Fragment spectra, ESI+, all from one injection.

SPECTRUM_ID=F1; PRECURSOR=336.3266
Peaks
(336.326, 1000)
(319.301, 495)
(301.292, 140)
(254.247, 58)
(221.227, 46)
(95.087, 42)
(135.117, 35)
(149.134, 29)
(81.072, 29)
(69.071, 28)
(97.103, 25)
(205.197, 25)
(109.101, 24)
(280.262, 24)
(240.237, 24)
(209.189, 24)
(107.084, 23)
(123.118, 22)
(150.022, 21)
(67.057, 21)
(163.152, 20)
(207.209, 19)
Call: Ion formula probably C22H42NO+. Eluted at 226 s.
Annotated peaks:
  95.087 C7H11+
  109.101 C8H13+
  135.117 C10H15+
  221.227 C16H29+
  254.247 C16H32NO+
  319.301 C22H39O+
  336.326 C22H42NO+ (precursor)

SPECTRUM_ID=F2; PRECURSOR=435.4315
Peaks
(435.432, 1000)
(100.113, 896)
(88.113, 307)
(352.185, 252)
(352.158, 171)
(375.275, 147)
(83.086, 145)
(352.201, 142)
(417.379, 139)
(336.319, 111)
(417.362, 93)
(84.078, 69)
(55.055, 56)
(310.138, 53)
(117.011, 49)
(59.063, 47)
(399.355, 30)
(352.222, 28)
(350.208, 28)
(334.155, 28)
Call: Ion formula probably C28H55N2O+. This scan alone may not settle the call. Eluted at 227 s.

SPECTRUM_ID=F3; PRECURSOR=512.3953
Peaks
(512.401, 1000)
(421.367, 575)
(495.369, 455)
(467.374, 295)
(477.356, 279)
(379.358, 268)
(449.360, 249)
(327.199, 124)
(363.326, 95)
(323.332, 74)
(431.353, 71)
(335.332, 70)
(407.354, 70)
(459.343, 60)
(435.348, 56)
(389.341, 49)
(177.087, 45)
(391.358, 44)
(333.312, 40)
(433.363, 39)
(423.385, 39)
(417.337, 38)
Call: Losses from the precursor: NH3 to 495.369, CH3NO to 467.374. Tentative formulas, best first: C29H54NO6+ 0.62. Top candidate: [M+NH4]+ of C29H50O6. If C29H54NO6+: main product ions: 495.369 C29H51O6+, 467.374 C28H51O5+, 435.348 C27H47O4+, 431.353 C28H47O3+, 423.385 C27H51O3+, 421.367 C27H49O3+, 417.337 C27H45O3+, 407.354 C26H47O3+, 391.358 C26H47O2+, 389.341 C26H45O2+, 379.358 C25H47O2+, 363.326 C24H43O2+, 335.332 C23H43O+, 323.332 C22H43O+. Eluted at 227 s.

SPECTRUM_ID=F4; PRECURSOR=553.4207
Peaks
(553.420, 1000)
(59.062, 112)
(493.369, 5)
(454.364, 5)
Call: Ion formula probably C31H57N2O6+. This ion alone may not settle the call. Eluted at 227 s.

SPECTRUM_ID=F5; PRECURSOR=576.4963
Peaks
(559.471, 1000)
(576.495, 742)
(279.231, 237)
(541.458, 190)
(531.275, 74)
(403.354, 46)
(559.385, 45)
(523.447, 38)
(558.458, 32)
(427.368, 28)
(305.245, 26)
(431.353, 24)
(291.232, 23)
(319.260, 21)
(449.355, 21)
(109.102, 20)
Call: Losses from the precursor: NH3 to 559.471. Tentative formulas, best first: C34H67NNaO4+ 0.08. Eluted at 228 s.

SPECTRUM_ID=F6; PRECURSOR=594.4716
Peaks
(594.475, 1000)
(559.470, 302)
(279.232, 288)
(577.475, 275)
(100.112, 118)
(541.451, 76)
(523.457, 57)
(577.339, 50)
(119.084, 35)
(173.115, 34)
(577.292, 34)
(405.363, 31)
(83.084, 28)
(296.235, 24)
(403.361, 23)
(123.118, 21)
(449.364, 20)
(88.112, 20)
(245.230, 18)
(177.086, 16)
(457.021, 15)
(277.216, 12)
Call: Small ions: 100.112 C6H14N+, 88.112 C5H14N+. Eluted at 228 s.

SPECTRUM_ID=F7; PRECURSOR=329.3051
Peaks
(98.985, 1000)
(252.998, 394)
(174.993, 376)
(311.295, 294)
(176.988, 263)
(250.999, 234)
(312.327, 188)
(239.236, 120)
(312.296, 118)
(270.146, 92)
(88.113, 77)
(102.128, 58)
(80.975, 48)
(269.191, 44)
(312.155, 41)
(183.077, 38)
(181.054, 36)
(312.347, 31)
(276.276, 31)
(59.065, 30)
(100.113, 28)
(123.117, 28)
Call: C20H41O3+; most likely C20H40O3 as [M+H]+. No structure assigned. Much of the strong signal is not assigned to this ion. Eluted at 233 s.

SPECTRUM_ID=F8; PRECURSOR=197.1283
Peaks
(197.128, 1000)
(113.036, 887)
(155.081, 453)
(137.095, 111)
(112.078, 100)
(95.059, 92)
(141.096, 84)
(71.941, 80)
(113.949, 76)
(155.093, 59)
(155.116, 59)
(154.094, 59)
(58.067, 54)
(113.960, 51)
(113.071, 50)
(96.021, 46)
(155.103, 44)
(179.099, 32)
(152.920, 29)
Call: Ion formula probably C10H17N2O2+. Eluted at 236 s.

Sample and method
Source: Homo sapiens
Study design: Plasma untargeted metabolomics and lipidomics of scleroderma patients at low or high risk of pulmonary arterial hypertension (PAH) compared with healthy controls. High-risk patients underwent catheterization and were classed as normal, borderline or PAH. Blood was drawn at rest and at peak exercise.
This injection: method: reversed-phase LC-MS, positive mode, QTOF; material: plasma; clinical group: scleroderma, low risk of PAH; treatment: rest
Project: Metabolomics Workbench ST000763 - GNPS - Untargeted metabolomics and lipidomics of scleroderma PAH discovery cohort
